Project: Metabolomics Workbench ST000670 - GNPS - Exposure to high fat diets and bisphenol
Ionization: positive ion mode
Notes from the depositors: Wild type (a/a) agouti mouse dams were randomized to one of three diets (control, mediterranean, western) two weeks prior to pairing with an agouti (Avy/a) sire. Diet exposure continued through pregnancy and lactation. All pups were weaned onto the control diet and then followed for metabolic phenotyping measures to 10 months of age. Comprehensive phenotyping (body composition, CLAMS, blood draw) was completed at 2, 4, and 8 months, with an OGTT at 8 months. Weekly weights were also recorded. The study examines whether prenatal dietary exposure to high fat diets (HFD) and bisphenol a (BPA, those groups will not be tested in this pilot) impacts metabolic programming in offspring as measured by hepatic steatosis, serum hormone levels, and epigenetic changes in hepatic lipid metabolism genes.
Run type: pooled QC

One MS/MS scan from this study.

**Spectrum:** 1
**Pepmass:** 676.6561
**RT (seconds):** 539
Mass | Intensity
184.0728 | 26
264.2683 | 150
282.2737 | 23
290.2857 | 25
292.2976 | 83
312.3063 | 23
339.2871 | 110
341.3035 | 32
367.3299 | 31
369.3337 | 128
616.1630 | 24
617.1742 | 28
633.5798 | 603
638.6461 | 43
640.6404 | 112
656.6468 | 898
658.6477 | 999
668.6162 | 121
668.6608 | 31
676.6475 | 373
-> Tentatively the lipid Cer 44:2;O2 (C44H85NO3, [M+H]+).
